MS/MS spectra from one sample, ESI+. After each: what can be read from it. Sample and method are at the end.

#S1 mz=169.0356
large (>30%): m/z 169.0357 [C5H5N4O3+ (precursor)]
medium (10-30%): m/z 141.0408 [C4H5N4O2+]	126.0298 [C4H4N3O2+]
small (<10%): m/z 123.0554	152.0096	98.0358 [C3H4N3O+]	123.0803	50.9014
ID: Likely Uric acid, O=c1[nH]c(=O)c2[nH]c(O)nc2[nH]1 (C5H4N4O3, [M+H]+). Class: Imidazopyrimidines. Estimated probability 0.84. tR 0.3 min.
Chance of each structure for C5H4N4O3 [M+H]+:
0.84 Uric acid, O=c1[nH]c(=O)c2[nH]c(O)nc2[nH]1
0.04 2,4-dihydro-1H-pyrazolo[4,3-d]pyrimidine-3,5,7-trione, O=c1[nH]c(=O)c2[nH][nH]c(=O)c2[nH]1
0.12 not listed

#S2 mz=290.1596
large (>30%): m/z 290.1596 [C13H24NO6+ (precursor)]	85.0290 [C4H5O2+]	231.0862 [C10H15O6+]	129.0547 [C6H9O3+]
medium (10-30%): m/z 101.0602 [C5H9O2+]	60.0815 [C3H10N+]
small (<10%): m/z 213.0760 [C10H13O5+]	173.1290	103.0392 [C4H7O3+]	144.1016 [C7H14NO2+]
ID: A weak lead: CAR 6:1;O2, C13H23NO6, [M+H]+. Estimated probability 0.72. tR 0.5 min.

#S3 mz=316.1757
large (>30%): m/z 316.1751 [C15H26NO6+ (precursor)]	166.1229 [C10H16NO+]
medium (10-30%): m/z 298.1660 [C15H24NO5+]	262.1425	196.1338 [C11H18NO2+]	154.1228 [C9H16NO+]
small (<10%): m/z 250.1429	280.1547 [C15H22NO4+]	266.8459	303.3165
ID: Likely formula C15H25NO6 ([M+H]+, ion C15H26NO6+). Estimated probability 0.84. tR 1.0 min.
Chance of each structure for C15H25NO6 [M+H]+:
0.15 O=C(CN1CC2(CCCCC2)CC1=O)C(O)C(O)C(O)CO (in silico)
0.85 not listed

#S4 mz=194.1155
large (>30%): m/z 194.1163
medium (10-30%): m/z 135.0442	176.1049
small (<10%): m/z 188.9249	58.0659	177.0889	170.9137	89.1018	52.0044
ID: Likely gabapentin, NCC1(CC(=O)O)CCCCC1 (C9H17NO2, [M+Na]+). tR 1.0 min.

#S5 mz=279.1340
large (>30%): m/z 175.1233 [C11H15N2+]	148.1123 [C10H14N+]	120.0811 [C8H10N+]	82.0658 [C5H8N+]	122.0604 [C7H8NO+]	134.0965 [C9H12N+]	146.0964 [C10H12N+]
medium (10-30%): m/z 149.0236 [C8H5O3+]	237.1243 [C12H17N2O3+]	192.1022 [C11H14NO2+]	219.1129 [C12H15N2O2+]	158.0965 [C11H12N+]	191.1180 [C11H15N2O+]	128.0707 [C6H10NO2+]
ID: Tentative composition C14H19N2O4+. Estimated probability 0.52. tR 2.4 min.

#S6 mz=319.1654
large (>30%): m/z 85.0291 [C4H5O2+]	319.1653 [C17H23N2O4+ (precursor)]	130.0654 [C9H8N+]
medium (10-30%): m/z 176.0707 [C10H10NO2+]	60.0816 [C3H10N+]	260.0923 [C14H14NO4+]
small (<10%): m/z 302.1661	144.1028 [C7H14NO2+]	130.9188
ID: Tentatively C[N+](C)(C)CC(CC(=O)[O-])OC(=O)Cc1c[nH]c2ccccc12 (C17H22N2O4, [M+H]+). Class: Indoles and derivatives. Estimated probability 0.62. tR 2.6 min.
Chance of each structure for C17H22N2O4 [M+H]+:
0.62 C[N+](C)(C)CC(CC(=O)[O-])OC(=O)Cc1c[nH]c2ccccc12
0.38 not listed

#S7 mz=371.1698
large (>30%): m/z 149.1326 [C11H17+]
medium (10-30%): m/z 93.0704 [C7H9+]	81.0706 [C6H9+]	99.0814 [C6H11O+]	71.0865 [C5H11+]	107.0863 [C8H11+]	79.0550 [C6H7+]	177.1284 [C12H17O+]
small (<10%): m/z 67.0552 [C5H7+]	135.1174 [C10H15+]	167.1436 [C11H19O+]	209.0796	195.1388 [C12H19O2+]	121.1019 [C9H13+]
ID: Tentative composition C18H27O8+. Another ion of the same compound would help confirm this. Estimated probability 0.71. tR 3.3 min.

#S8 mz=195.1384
large (>30%): m/z 154.1227	93.0705 [C7H9+]	135.1171 [C10H15+]	149.1326 [C11H17+]	107.0861 [C8H11+]	111.0444 [C6H7O2+]	81.0707 [C6H9+]	153.0914 [C9H13O2+]
medium (10-30%): m/z 177.1273 [C12H17O+]	79.0549 [C6H7+]	195.1378 [C12H19O2+ (precursor)]	71.0862 [C5H11+]	121.1012 [C9H13+]	67.0550 [C5H7+]
ID: Composition C12H19O2+; not identified further. Estimated probability 1.00. tR 3.3 min.

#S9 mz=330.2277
large (>30%): m/z 109.1017 [C8H13+]	330.2278 [C17H32NO5+ (precursor)]	127.1119 [C8H15O+]
medium (10-30%): m/z 67.0550 [C5H7+]	85.0291 [C4H5O2+]	60.0818 [C3H10N+]
small (<10%): m/z 271.1559
ID: Likely formula C17H31NO5 ([M+H]+, ion C17H32NO5+). Estimated probability 0.90. tR 3.5 min.

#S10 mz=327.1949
large (>30%): m/z 171.0805 [C12H11O+]	327.1961 [C21H27O3+ (precursor)]	267.1749 [C19H23O+]	147.0804 [C10H11O+]	309.1849 [C21H25O2+]	291.1757 [C21H23O+]	173.0959 [C12H13O+]
medium (10-30%): m/z 121.0649 [C8H9O+]	223.1111	107.0858 [C8H11+]	197.0957 [C14H13O+]	249.1271 [C18H17O+]	265.1578	123.0419
ID: Tentatively Deprodone, CC(=O)C1(O)CCC2C3CCC4=CC(=O)C=CC4(C)C3C(O)CC21C (C21H28O4, [M+H-H2O]+). Class: Steroids and steroid derivatives. Estimated probability 0.69. tR 3.6 min.
Chance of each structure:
0.69 Deprodone, CC(=O)C1(O)CCC2C3CCC4=CC(=O)C=CC4(C)C3C(O)CC21C as [M+H-H2O]+
0.04 20beta-Dihydroprednisolone, CC12C=CC(=O)C=C1CCC1C2C(O)CC2(C)C1CCC2(O)C(O)CO as [M+H-2H2O]+
0.03 CC12C=CC(=O)C=C1CCC1C2C(O)CC2(C)C(C(=O)CO)CCC12 as [M+H-H2O]+
0.24 not listed

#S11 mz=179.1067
large (>30%): m/z 137.0963 [C9H13O+]	179.1068 [C11H15O2+ (precursor)]
medium (10-30%): m/z 161.0963 [C11H13O+]	133.1016 [C10H13+]	136.0885 [C9H12O+•]	109.1021 [C8H13+]	95.0864 [C7H11+]
small (<10%): m/z 121.1020 [C9H13+]	105.0707 [C8H9+]	121.0656 [C8H9O+]	123.0812 [C8H11O+]	119.0860 [C9H11+]	137.0600 [C8H9O2+]	93.0709 [C7H9+]
ID: Likely formula C11H14O2 ([M+H]+, ion C11H15O2+). Class: Organooxygen compounds. Estimated probability 0.83. tR 4.5 min.
Chance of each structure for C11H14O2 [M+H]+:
0.16 3-acetyl-2,4,4-trimethylcyclohexa-2,5-dien-1-one, CC(=O)C1=C(C)C(=O)C=CC1(C)C
0.10 2,6-dimethyl-6-(2-oxopropyl)cyclohexa-2,4-dien-1-one, CC(=O)CC1(C)C=CC=C(C)C1=O
0.07 5-acetyl-4,6,6-trimethylcyclohexa-2,4-dien-1-one, CC(=O)C1=C(C)C=CC(=O)C1(C)C
0.67 not listed

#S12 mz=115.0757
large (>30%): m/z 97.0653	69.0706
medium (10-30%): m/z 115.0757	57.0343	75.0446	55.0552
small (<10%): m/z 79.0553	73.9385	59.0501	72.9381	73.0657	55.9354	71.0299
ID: Neutral losses: H2O to 97.0653, CH2O2 to 69.0706, C2H4O2 to 55.0552. Fragments with one fitting formula: 97.0653 C6H9O+, 75.0446 C3H7O2+. tR 4.5 min.

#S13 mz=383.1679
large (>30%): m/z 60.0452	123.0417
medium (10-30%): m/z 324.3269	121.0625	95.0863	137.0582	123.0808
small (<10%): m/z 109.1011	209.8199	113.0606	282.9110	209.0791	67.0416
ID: Fragments with one fitting formula: 123.0808 C8H11O+, 109.1011 C8H13+. tR 6.8 min.

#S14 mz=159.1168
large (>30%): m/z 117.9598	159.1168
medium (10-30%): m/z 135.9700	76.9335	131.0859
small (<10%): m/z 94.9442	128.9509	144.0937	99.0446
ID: Tentative composition C12H15+. Possibly formed in the source. Some main peaks are unassigned, so the spectrum may be mixed. tR 7.8 min.

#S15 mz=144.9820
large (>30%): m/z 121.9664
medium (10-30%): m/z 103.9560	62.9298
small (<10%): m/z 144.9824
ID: Reads as inorganic or metal-containing ion. Estimated probability 0.80. tR 8.6 min.

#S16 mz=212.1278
large (>30%): m/z 212.1272 [C11H18NO3+ (precursor)]	170.1904	83.0863 [C6H11+]	113.0601 [C6H9O2+]	97.1017 [C7H13+]	152.1073 [C9H14NO+]	60.0452 [C2H6NO+]
medium (10-30%): m/z 91.0548 [C7H7+]	111.0807 [C7H11O+]	110.0967 [C7H12N+]	153.0914 [C9H13O2+]	98.0606 [C5H8NO+]	96.0815 [C6H10N+]	55.0551 [C4H7+]
ID: Tentative composition C11H18NO3+. This spectrum alone may not be enough to confirm it. Estimated probability 0.73. tR 11.8 min.

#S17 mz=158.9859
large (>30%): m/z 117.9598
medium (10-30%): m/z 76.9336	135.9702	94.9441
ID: Reads as inorganic or metal-containing ion. Estimated probability 0.80. tR 11.9 min.

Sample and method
Species: Homo sapiens
MS platform: Q Exactive
Preparation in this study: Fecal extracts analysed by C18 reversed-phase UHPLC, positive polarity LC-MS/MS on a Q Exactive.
Time: day 03
Material: feces
Method: C18 RP-UHPLC, positive LC-MS/MS, Q Exactive
Title: SEED - Hyperbaric Follow-Up Nov 2020
Keywords: human, fecal
